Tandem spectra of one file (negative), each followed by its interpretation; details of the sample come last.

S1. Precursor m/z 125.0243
81.035   0.299 (C5H5O- (CO2 lost))
97.030   0.009
125.024   1.000 (C6H5O3- precursor)
Identity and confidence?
Likely formula C6H6O3 ([M-H]-, ion C6H5O3-). CE 27.5.
Ranked candidates for C6H6O3 [M-H]-: 4-Hydroxy-6-methyl-2-pyrone, Cc1cc(O)cc(=O)o1 16%; 5-Methyl-2-furancarboxylic acid, Cc1ccc(C(=O)O)o1 6%; 4-methylfuran-2-carboxylic acid, Cc1coc(C(=O)O)c1 4%; 2-hydroxy-3-methyl-4H-pyran-4-one, Cc1c(O)ccoc1=O 3%; Cc1cc(=O)occ1O (in silico) 3%; not listed 68%

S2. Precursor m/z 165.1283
57.034   0.123 (C3H5O-)
58.987   0.018
68.086   0.021
69.035   0.021 (C4H5O- (C7H12 lost))
71.050   0.021 (C4H7O- (C7H10 lost))
78.947   0.017
80.027   0.024
81.035   0.090 (C5H5O- (C6H12 lost))
83.050   0.219 (C5H7O- (C6H10 lost))
93.034   0.023 (C6H5O- (C5H12 lost))
95.050   0.108 (C6H7O- (C5H10 lost))
97.066   0.379 (C6H9O- (C5H8 lost))
109.066   0.032 (C7H9O- (C4H8 lost))
111.081   0.500 (C7H11O- (C4H6 lost))
121.029   0.240
137.025   0.022
149.009   0.042
149.152   0.021
150.032   0.030
161.206   0.018
162.831   0.018
163.113   0.151
165.128   1.000 (C11H17O- precursor)
Identity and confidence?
Likely formula C11H18O ([M-H]-, ion C11H17O-). CE 27.5.

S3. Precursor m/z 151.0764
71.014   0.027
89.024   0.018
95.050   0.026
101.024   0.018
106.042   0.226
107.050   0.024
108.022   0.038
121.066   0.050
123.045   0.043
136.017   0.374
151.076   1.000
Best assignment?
Likely formula C9H12O2 ([M-H]-, ion C9H11O2-). CE 27.5.

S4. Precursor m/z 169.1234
66.032   0.008
83.050   0.008 (C5H7O- (C5H10O lost))
111.045   0.008 (C6H7O2- (C4H10 lost))
125.061   0.013 (C7H9O2- (C3H8 lost))
125.097   0.061 (C8H13O- (C2H4O lost))
137.083   0.008
149.061   0.010
169.123   1.000 (C10H17O2- precursor)
Best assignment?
Tentatively Citronellic acid, CC(C)=CCCC(C)CC(=O)O (C10H18O2, [M-H]-). CE 27.5.
Ranked candidates for C10H18O2 [M-H]-: Citronellic acid, CC(C)=CCCC(C)CC(=O)O 54%; not listed 46%

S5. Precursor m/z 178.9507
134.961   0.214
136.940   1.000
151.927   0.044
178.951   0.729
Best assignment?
Likely inorganic or metal-containing ion. CE 27.5.

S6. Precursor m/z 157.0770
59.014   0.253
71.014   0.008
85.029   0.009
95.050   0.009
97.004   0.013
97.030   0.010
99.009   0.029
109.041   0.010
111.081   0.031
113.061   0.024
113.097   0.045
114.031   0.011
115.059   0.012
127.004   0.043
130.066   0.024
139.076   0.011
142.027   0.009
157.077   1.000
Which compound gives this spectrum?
Likely formula C10H10N2 ([M-H]-, ion C10H9N2-). CE 27.5.

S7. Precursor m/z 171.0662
59.014   0.031
109.066   0.087 (C7H9O- (CH2O3 lost))
127.076   1.000 (C7H11O2- (CO2 lost))
Identity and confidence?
Likely formula C8H12O4 ([M-H]-, ion C8H11O4-). CE 27.5.
Ranked candidates for C8H12O4 [M-H]-: 1,2-Cyclohexanedicarboxylic acid, O=C(O)C1CCCCC1C(=O)O 11%; not listed 89%

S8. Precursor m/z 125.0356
54.035   0.008 (C3H4N- (C2HNO2 lost))
59.014   0.012 (C2H3O2- (C3H2N2 lost))
68.014   0.014 (C3H2NO- (C2H3NO lost))
69.035   0.057 (C4H5O- (CN2O lost))
81.035   0.022
83.014   0.013 (C4H3O2- (CH2N2 lost))
83.025   0.011 (C3H3N2O- (C2H2O lost))
97.029   0.082
125.036   1.000 (C5H5N2O2- precursor)
Identity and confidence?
Likely formula C5H6N2O2 ([M-H]-, ion C5H5N2O2-). CE 27.5.
Ranked candidates for C5H6N2O2 [M-H]-: Thymine, Cc1cnc(O)nc1O 16%; not listed 84%

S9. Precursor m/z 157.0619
59.014   0.089 (C2H3O2- (C4H6N2O lost))
87.045   0.029
99.009   0.025
113.061   0.133
113.097   0.034
114.056   0.740 (C5H8NO2- (HNCO lost))
127.004   0.035
139.051   0.055 (C6H7N2O2- (H2O lost))
157.062   1.000 (C6H9N2O3- precursor)
Identity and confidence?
Tentatively 6-hydroxy-5,5-dimethyl-1,3-diazinane-2,4-dione, CC1(C)C(=O)NC(=O)NC1O (C6H10N2O3, [M-H]-). CE 27.5.
Ranked candidates for C6H10N2O3 [M-H]-: 6-hydroxy-5,5-dimethyl-1,3-diazinane-2,4-dione, CC1(C)C(=O)NC(=O)NC1O 54%; 5-hydroxy-5,6-dimethyl-1,3-diazinane-2,4-dione, CC1NC(=O)NC(=O)C1(C)O 6%; 5-hydroxy-5-propylimidazolidine-2,4-dione, CCCC1(O)NC(=O)NC1=O 5%; 5-(2-hydroxypropyl)imidazolidine-2,4-dione, CC(O)CC1NC(=O)NC1=O 5%; 5-hydroxy-5-propan-2-ylimidazolidine-2,4-dione, CC(C)C1(O)NC(=O)NC1=O 4%; not listed 26%

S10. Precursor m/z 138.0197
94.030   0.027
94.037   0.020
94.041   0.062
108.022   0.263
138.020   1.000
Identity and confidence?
Likely formula C6H5NO3 ([M-H]-, ion C6H4NO3-). CE 27.5.

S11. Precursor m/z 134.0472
92.025   0.028 (C4H2N3- (CH2N2 lost))
107.036   0.123 (C4H3N4- (HCN lost))
134.047   1.000 (C5H4N5- precursor)
Which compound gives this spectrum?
Likely Adenine, Nc1nc[nH]c2ncnc1-2 (C5H5N5, [M-H]-). CE 27.5.
Ranked candidates for C5H5N5 [M-H]-: Adenine, Nc1nc[nH]c2ncnc1-2 78%; 1,6-dihydroimidazo[4,5-e][1,2,4]triazepine, C1=NNC=Nc2nc[nH]c21 7%; 2-Aminopurine, Nc1ncc2[nH]cnc2n1 4%; 3H-imidazo[4,5-b]pyrazin-5-amine, Nc1cnc2nc[nH]c2n1 3%; not listed 8%

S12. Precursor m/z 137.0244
93.035   1.000 (C6H5O- (CO2 lost))
109.030   0.040 (C6H5O2- (CO lost))
137.025   0.401 (C7H5O3- precursor)
Best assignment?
Tentatively Salicylic acid, O=C(O)c1ccccc1O (C7H6O3, [M-H]-). CE 27.5.
Ranked candidates for C7H6O3 [M-H]-: Salicylic acid, O=C(O)c1ccccc1O 52%; 4-Hydroxybenzoic acid, O=C(O)c1ccc(O)cc1 14%; O=C(O)C1=CC(=CO)C=C1 7%; 3-hydroxybenzoic acid, O=C(O)c1cccc(O)c1 6%; not listed 21%

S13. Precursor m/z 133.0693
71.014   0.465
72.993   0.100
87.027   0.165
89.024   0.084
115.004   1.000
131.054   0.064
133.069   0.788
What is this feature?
Mass differences fit C2H6O to 87.027. Formula: undetermined. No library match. CE 27.5.

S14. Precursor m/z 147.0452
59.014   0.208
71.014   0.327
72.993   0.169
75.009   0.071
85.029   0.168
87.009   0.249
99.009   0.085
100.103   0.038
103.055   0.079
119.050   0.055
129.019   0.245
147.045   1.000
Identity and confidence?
The ion is C9H7O2-. CE 27.5.

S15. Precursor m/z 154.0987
57.009   0.557
67.030   0.325 (C3H3N2- (C4H9NO lost))
80.038   0.046
81.033   0.040
81.046   0.032
82.041   0.103 (C3H4N3- (C4H8O lost))
84.020   0.189
93.046   0.315 (C5H5N2- (C2H7NO lost))
95.025   0.129 (C4H3N2O- (C3H9N lost))
97.066   0.040 (C6H9O- (CH3N3 lost))
107.049   0.193 (C5H5N3-•)
108.057   0.032
109.077   0.052 (C6H9N2- (CH3NO lost))
110.033   0.145
110.061   0.044 (C6H8NO- (CH4N2 lost))
110.072   0.120 (C5H8N3- (C2H4O lost))
111.093   0.048 (C6H11N2- (HNCO lost))
121.077   0.101
123.093   1.000
124.040   0.031
136.041   0.047
136.052   0.096
136.088   0.049 (C7H10N3- (H2O lost))
137.036   0.366
154.098   0.731 (C7H12N3O- precursor)
Annotation?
Likely formula C7H13N3O ([M-H]-, ion C7H12N3O-). CE 27.5.

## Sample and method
Study organism: Astragalus membranaceus
Acquired on: Q Exactive
Dataset: Reference metabolome of Astragalus membranaceus, several tissues, redundant spectra removed
